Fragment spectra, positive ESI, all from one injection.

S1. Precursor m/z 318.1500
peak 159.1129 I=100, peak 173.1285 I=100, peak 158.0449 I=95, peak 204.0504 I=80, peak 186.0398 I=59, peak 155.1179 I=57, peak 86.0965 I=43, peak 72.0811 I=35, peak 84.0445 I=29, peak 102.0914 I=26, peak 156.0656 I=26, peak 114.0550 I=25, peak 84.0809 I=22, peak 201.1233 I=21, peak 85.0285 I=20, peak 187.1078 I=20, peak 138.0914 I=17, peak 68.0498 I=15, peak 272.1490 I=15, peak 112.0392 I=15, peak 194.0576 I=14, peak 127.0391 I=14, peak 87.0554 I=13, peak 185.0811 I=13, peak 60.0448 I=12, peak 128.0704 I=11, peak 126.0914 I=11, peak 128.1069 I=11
Fragments with one fitting formula: 114.0550 C5H8NO2+, 112.0392 C5H6NO2+, 87.0554 C3H7N2O+, 86.0965 C5H12N+, 85.0285 C4H5O2+, 84.0809 C5H10N+, 84.0445 C4H6NO+, 72.0811 C4H10N+, 68.0498 C4H6N+, 60.0448 C2H6NO+. Formula: undetermined. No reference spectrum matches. tR 1.7 min.

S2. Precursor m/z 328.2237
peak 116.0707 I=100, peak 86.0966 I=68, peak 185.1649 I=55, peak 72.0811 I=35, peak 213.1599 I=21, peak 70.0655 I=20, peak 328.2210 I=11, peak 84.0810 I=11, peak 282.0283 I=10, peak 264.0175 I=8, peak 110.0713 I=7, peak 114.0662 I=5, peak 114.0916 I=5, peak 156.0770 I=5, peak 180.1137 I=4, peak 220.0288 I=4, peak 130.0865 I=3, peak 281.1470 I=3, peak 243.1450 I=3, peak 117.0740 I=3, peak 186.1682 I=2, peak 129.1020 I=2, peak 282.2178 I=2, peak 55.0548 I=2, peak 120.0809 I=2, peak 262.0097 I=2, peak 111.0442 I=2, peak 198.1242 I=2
[M+H]+ of C16H29N3O4; a weak lead is Leu-Val-Pro, CC(C)CC(N)C(=O)NC(C(=O)N1CCCC1C(=O)O)C(C)C or something close to it. Class: Carboxylic acids and derivatives. (p = 0.52). tR 1.7 min.
Peaks:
70.0655 = C4H8N+
72.0811 = C4H10N+
84.0810 = C5H10N+
86.0966 = C5H12N+
110.0713 = C5H8N3+
114.0662 = C4H8N3O+
114.0916 = C6H12NO+
116.0707 = C5H10NO2+
156.0770 = C6H10N3O2+
180.1137 = C9H14N3O+
185.1649 = C10H21N2O+
213.1599 = C11H21N2O2+
328.2210 = C16H30N3O4+ precursor
Candidates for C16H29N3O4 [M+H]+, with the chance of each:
Ile-Val-Pro, CCC(C)C(N)C(=O)NC(C(=O)N1CCCC1C(=O)O)C(C)C: 0.10
Val-Ile-Pro, CCC(C)C(NC(=O)C(N)C(C)C)C(=O)N1CCCC1C(=O)O: 0.08
Leu-Val-Pro, CC(C)CC(N)C(=O)NC(C(=O)N1CCCC1C(=O)O)C(C)C: 0.06
Val-Leu-Pro, CC(C)CC(NC(=O)C(N)C(C)C)C(=O)N1CCCC1C(=O)O: 0.04
something else: 0.72

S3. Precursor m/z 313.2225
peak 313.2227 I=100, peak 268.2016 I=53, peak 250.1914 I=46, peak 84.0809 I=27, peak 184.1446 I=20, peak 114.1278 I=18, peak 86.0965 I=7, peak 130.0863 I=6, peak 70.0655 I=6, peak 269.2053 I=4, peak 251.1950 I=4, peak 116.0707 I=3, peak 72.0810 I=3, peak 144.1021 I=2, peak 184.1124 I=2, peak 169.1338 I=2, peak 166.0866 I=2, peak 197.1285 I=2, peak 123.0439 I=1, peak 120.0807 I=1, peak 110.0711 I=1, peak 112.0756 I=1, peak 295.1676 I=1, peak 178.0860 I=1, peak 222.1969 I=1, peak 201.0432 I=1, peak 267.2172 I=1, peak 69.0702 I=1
Ion formula probably C15H29N4O3+. (p = 0.76). tR 1.8 min.
Peaks:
70.0655 = C4H8N+
72.0810 = C4H10N+
84.0809 = C5H10N+
86.0965 = C5H12N+
114.1278 = C7H16N+
116.0707 = C5H10NO2+
130.0863 = C6H12NO2+
144.1021 = C7H14NO2+
169.1338 = C9H17N2O+
184.1124 = C13H14N+
184.1446 = C9H18N3O+
250.1914 = C14H24N3O+
268.2016 = C14H26N3O2+
313.2227 = C15H29N4O3+ precursor

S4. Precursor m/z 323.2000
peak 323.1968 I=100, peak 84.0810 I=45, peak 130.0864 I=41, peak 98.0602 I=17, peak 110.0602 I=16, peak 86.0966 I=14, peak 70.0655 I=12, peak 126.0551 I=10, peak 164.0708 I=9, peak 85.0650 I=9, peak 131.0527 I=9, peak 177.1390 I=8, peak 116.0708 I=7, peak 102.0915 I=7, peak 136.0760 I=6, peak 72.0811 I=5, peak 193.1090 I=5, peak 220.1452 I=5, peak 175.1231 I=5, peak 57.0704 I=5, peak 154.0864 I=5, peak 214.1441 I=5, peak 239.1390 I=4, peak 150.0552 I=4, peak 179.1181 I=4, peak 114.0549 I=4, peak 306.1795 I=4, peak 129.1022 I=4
Fragments with one fitting formula: 116.0708 C5H10NO2+, 114.0549 C5H8NO2+, 86.0966 C5H12N+, 84.0810 C5H10N+, 72.0811 C4H10N+, 70.0655 C4H8N+, 57.0704 C4H9+. Formula: undetermined. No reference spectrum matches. tR 1.9 min.

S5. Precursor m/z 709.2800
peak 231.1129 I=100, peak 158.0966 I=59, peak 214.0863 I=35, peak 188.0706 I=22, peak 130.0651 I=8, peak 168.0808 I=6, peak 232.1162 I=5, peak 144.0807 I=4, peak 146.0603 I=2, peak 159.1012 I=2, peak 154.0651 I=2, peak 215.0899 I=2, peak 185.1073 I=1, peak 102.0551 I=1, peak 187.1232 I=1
Fragments with one fitting formula: 158.0966 C11H12N+, 130.0651 C9H8N+. Formula: undetermined. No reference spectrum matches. tR 1.8 min.

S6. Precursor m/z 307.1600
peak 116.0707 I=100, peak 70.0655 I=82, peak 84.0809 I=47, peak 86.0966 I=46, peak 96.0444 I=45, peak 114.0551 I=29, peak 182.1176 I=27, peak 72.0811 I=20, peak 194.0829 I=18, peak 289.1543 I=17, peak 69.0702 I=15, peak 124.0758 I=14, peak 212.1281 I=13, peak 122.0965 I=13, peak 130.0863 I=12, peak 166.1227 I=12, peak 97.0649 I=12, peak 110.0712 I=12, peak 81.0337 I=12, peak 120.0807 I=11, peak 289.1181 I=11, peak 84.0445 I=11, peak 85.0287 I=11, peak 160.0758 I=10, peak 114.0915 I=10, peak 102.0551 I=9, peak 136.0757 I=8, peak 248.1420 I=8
Fragments with one fitting formula: 122.0965 C8H12N+, 120.0807 C8H10N+, 116.0707 C5H10NO2+, 114.0551 C5H8NO2+, 102.0551 C4H8NO2+, 86.0966 C5H12N+, 85.0287 C4H5O2+, 84.0809 C5H10N+, 84.0445 C4H6NO+, 72.0811 C4H10N+, 70.0655 C4H8N+, 69.0702 C5H9+. Formula: undetermined. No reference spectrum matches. tR 1.8 min.

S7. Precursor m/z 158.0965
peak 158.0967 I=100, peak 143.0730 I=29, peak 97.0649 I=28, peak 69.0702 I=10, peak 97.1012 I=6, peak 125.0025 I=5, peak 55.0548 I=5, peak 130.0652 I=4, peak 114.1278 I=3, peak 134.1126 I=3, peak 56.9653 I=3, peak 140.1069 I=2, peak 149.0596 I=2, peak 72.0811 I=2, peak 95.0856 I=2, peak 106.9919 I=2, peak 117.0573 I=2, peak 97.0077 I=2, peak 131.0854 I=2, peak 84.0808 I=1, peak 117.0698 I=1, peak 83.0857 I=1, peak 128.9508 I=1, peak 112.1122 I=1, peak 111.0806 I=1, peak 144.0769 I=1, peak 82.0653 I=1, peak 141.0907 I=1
Ion formula probably C11H12N+. This scan alone may not settle the call. (p = 0.88). tR 1.8 min.
Peaks:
55.0548 = C4H7+
69.0702 = C5H9+
117.0698 = C9H9+
130.0652 = C9H8N+
131.0854 = C10H11+
143.0730 = C10H9N+•
158.0967 = C11H12N+ precursor

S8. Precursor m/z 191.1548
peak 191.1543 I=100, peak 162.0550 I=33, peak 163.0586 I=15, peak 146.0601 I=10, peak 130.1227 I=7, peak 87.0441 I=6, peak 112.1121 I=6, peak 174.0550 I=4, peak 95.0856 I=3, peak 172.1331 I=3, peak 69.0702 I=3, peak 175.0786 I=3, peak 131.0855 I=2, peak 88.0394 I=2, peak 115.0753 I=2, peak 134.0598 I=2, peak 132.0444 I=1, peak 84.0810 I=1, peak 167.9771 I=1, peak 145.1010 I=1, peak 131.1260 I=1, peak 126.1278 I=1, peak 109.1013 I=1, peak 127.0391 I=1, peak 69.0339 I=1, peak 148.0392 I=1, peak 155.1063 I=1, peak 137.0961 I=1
Fragments with one fitting formula: 131.0855 C10H11+, 112.1121 C7H14N+, 95.0856 C7H11+, 69.0702 C5H9+. Formula: undetermined. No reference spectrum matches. tR 1.7 min.

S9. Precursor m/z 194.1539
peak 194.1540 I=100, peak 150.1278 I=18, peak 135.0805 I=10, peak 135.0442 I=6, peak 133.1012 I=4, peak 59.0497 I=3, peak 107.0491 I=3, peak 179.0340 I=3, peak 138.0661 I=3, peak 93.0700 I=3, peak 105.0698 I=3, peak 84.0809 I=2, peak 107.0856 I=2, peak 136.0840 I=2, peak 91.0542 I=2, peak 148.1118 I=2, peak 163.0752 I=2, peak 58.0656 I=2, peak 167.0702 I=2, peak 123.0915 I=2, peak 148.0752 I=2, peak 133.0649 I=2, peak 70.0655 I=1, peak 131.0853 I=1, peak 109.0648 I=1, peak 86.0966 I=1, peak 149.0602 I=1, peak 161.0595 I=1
Likely formula C12H19NO ([M+H]+, ion C12H20NO+). (p = 0.82). tR 1.8 min.
Peaks:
58.0656 = C3H8N+
59.0497 = C3H7O+
70.0655 = C4H8N+
84.0809 = C5H10N+
86.0966 = C5H12N+
91.0542 = C7H7+
93.0700 = C7H9+
105.0698 = C8H9+
107.0491 = C7H7O+
107.0856 = C8H11+
109.0648 = C7H9O+
131.0853 = C10H11+
135.0805 = C9H11O+
148.1118 = C10H14N+
150.1278 = C10H16N+
194.1540 = C12H20NO+ precursor

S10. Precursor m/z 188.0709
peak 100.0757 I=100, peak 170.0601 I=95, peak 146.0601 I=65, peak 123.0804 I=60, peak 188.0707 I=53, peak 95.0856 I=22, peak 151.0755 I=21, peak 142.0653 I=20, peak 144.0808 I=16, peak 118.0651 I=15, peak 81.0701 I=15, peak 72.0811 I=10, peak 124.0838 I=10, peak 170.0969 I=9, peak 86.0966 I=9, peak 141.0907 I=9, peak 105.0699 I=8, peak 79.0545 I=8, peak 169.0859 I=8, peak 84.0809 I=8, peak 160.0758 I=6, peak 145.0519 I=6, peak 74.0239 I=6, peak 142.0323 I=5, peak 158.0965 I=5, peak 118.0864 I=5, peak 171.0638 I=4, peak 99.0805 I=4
The ion is C11H10NO2+. Possibly formed in the source. tR 1.8 min.

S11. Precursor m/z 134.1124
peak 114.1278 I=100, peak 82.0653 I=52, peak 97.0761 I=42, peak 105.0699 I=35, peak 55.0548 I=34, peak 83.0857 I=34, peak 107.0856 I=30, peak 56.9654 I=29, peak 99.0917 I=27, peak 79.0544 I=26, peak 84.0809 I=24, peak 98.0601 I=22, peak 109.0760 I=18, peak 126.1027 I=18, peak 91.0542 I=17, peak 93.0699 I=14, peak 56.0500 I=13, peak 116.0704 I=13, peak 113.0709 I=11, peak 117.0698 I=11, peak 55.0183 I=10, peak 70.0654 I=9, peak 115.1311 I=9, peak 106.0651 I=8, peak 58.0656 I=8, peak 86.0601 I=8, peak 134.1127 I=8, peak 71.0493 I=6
Formula: undetermined. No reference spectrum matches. tR 1.8 min.

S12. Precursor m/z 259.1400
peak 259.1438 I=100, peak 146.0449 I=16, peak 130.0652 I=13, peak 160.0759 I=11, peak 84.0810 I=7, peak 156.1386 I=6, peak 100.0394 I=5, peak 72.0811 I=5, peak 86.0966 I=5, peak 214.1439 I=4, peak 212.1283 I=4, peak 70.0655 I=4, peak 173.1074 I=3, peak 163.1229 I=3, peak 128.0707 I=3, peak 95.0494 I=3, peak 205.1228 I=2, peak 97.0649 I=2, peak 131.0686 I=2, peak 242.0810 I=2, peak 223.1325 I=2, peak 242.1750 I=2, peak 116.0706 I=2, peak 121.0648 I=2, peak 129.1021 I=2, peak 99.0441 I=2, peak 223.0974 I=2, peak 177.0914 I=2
Fragments with one fitting formula: 116.0706 C5H10NO2+, 100.0394 C4H6NO2+, 86.0966 C5H12N+, 84.0810 C5H10N+, 72.0811 C4H10N+, 70.0655 C4H8N+. Formula: undetermined. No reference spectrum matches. tR 1.9 min.

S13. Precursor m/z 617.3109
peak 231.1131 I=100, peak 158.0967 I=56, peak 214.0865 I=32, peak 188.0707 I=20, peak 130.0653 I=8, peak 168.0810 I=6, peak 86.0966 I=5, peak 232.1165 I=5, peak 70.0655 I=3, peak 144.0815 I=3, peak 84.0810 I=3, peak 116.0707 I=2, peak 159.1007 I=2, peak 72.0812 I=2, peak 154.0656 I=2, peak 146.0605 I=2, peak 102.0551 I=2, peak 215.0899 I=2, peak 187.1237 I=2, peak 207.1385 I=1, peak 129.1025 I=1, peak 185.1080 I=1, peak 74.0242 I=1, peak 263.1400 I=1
Ion formula probably C26H45N6O11+. This scan alone may not settle the call. (p = 0.54). tR 2.0 min.
Peaks:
86.0966 = C5H12N+
130.0653 = C9H8N+
158.0967 = C11H12N+
168.0810 = C12H10N+
188.0707 = C11H10NO2+
214.0865 = C13H12NO2+
231.1131 = C13H15N2O2+

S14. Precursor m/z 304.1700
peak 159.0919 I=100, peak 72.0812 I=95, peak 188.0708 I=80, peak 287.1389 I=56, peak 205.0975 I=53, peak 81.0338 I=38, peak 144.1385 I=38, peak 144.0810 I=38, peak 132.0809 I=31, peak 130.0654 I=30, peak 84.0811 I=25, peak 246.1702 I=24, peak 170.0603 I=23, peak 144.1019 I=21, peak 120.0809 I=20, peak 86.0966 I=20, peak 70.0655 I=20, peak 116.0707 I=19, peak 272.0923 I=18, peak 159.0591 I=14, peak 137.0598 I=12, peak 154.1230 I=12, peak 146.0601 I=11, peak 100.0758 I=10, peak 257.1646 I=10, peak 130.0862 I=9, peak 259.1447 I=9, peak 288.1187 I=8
Fragments with one fitting formula: 144.0810 C10H10N+, 132.0809 C9H10N+, 130.0654 C9H8N+, 120.0809 C8H10N+, 116.0707 C5H10NO2+, 86.0966 C5H12N+, 84.0811 C5H10N+, 72.0812 C4H10N+, 70.0655 C4H8N+. Formula: undetermined. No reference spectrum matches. tR 2.0 min.

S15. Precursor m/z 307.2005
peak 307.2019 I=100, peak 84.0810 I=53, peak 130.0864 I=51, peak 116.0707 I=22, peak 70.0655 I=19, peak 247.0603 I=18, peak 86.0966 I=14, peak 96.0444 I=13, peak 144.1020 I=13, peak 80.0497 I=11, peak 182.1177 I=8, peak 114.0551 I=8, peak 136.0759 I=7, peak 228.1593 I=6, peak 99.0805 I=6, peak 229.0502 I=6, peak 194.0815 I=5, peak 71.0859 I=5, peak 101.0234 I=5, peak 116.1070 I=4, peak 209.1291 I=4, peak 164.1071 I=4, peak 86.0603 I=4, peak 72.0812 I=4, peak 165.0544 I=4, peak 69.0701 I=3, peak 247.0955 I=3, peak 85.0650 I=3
Ion formula probably C17H27N2O3+. Another ion of the same compound would help confirm this. (p = 0.56). tR 2.0 min.
Peaks:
69.0701 = C5H9+
70.0655 = C4H8N+
71.0859 = C5H11+
72.0812 = C4H10N+
80.0497 = C5H6N+
84.0810 = C5H10N+
85.0650 = C5H9O+
86.0603 = C4H8NO+
86.0966 = C5H12N+
96.0444 = C5H6NO+
99.0805 = C6H11O+
101.0234 = C4H5O3+
114.0551 = C5H8NO2+
116.0707 = C5H10NO2+
116.1070 = C6H14NO+
130.0864 = C6H12NO2+
136.0759 = C8H10NO+
144.1020 = C7H14NO2+
164.1071 = C10H14NO+
165.0544 = C9H9O3+
182.1177 = C10H16NO2+
194.0815 = C10H12NO3+
209.1291 = C11H17N2O2+
228.1593 = C12H22NO3+
307.2019 = C17H27N2O3+ precursor

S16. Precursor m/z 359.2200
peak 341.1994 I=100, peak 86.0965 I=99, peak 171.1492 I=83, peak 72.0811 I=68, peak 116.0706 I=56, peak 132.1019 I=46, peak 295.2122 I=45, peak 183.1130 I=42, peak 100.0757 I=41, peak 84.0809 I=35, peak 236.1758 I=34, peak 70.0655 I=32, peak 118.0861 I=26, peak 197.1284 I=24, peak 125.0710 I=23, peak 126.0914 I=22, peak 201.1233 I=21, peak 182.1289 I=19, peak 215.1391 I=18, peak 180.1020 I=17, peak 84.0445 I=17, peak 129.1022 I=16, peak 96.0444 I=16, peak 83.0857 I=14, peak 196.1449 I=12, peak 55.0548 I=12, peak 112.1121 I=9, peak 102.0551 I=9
Fragments with one fitting formula: 118.0861 C5H12NO2+, 116.0706 C5H10NO2+, 112.1121 C7H14N+, 102.0551 C4H8NO2+, 86.0965 C5H12N+, 84.0809 C5H10N+, 84.0445 C4H6NO+, 83.0857 C6H11+, 72.0811 C4H10N+, 70.0655 C4H8N+, 55.0548 C4H7+. Formula: undetermined. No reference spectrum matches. tR 1.8 min.

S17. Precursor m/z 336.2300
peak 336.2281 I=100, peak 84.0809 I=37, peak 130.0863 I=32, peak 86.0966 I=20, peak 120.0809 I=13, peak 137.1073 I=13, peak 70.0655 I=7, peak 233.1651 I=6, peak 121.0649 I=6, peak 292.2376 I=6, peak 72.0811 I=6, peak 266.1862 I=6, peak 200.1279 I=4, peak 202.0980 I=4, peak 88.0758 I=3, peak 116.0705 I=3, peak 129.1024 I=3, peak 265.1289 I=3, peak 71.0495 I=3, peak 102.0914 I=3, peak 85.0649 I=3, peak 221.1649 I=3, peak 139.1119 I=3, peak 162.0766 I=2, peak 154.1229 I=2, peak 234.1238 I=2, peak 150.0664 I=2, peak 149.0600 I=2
Ion formula probably C18H30N3O3+. This scan alone may not settle the call. (p = 0.58). tR 1.8 min.
Peaks:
70.0655 = C4H8N+
71.0495 = C4H7O+
72.0811 = C4H10N+
84.0809 = C5H10N+
85.0649 = C5H9O+
86.0966 = C5H12N+
88.0758 = C4H10NO+
102.0914 = C5H12NO+
116.0705 = C5H10NO2+
120.0809 = C8H10N+
121.0649 = C8H9O+
129.1024 = C6H13N2O+
130.0863 = C6H12NO2+
137.1073 = C8H13N2+
149.0600 = C9H9O2+
150.0664 = C7H8N3O+
154.1229 = C9H16NO+
200.1279 = C10H18NO3+
202.0980 = C13H14O2+•
221.1649 = C13H21N2O+
233.1651 = C14H21N2O+
234.1238 = C12H16N3O2+
266.1862 = C14H24N3O2+
292.2376 = C17H30N3O+
336.2281 = C18H30N3O3+ precursor
Candidates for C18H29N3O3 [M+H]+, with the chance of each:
CC(=O)NCCCCNCCCNC(=O)CCc1ccc(O)cc1 (in silico): 0.11
something else: 0.89

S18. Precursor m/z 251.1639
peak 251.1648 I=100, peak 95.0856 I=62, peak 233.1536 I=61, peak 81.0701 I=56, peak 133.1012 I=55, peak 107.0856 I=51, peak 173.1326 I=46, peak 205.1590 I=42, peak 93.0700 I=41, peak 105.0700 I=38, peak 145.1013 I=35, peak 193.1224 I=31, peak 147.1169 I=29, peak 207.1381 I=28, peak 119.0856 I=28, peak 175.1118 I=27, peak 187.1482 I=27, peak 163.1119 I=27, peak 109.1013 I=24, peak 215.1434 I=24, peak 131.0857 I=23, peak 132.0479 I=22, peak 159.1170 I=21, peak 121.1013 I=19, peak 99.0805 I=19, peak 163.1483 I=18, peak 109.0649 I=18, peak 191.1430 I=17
Mass differences fit H2O to 233.1536, 2 H2O to 215.1434, CH2O2 to 205.1590, CH2O2 + H2O to 187.1482. Fragments with one fitting formula: 173.1326 C13H17+, 163.1483 C12H19+, 159.1170 C12H15+, 147.1169 C11H15+, 145.1013 C11H13+, 131.0857 C10H11+, 119.0856 C9H11+, 109.1013 C8H13+, 107.0856 C8H11+, 105.0700 C8H9+, 95.0856 C7H11+, 93.0700 C7H9+, 81.0701 C6H9+. Formula: undetermined. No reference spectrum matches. tR 1.9 min.

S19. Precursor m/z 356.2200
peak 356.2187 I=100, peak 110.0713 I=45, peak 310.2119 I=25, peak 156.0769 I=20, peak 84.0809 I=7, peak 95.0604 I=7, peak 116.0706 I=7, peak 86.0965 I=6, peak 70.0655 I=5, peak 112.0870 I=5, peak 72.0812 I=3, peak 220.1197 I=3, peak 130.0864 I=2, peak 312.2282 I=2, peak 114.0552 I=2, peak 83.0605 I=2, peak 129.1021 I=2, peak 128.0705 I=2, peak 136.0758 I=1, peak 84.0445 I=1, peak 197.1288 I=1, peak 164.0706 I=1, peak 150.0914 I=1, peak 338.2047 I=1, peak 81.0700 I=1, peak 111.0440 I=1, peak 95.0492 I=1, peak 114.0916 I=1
Fragments with one fitting formula: 116.0706 C5H10NO2+, 95.0604 C5H7N2+, 86.0965 C5H12N+, 84.0809 C5H10N+, 72.0812 C4H10N+, 70.0655 C4H8N+. Tentative formulas, best first: C17H30N3O5+ (100% of fragment height). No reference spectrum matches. tR 1.7 min.

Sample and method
Sample origin: Homo sapiens
Instrument: Q Exactive
Study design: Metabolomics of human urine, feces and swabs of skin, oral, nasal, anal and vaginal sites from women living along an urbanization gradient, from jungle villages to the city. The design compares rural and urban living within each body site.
Material: feces
Method: C18 positive ESI, Q Exactive
Extract: ethanol-water (9:1)
Clinical group: healthy
Study: Amerindians UrbanizationGradient
Accession: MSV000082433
